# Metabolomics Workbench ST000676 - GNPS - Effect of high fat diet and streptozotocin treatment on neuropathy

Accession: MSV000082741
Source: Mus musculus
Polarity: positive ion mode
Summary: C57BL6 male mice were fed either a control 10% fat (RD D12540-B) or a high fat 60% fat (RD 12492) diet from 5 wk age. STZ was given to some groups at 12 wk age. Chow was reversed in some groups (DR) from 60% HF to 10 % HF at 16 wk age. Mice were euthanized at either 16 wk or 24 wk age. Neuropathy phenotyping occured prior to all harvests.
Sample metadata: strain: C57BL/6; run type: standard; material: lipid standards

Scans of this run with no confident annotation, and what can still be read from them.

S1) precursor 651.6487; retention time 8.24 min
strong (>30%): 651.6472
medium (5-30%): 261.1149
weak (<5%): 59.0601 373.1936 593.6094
Ion formula C42H84NO3+; adduct and structure open. The selected precursor is its M+1 isotope peak.

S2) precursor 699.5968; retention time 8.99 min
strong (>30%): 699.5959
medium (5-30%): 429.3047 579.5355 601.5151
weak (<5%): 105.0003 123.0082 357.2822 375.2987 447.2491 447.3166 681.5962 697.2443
Likely inorganic or metal-containing ion. Confidence 0.80.

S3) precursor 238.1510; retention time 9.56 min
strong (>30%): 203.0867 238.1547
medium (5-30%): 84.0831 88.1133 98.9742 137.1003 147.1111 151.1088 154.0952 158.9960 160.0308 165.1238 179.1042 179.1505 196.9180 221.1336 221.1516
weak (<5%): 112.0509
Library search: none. No confident formula. Small ions: 147.1111 C6H15N2O2+.
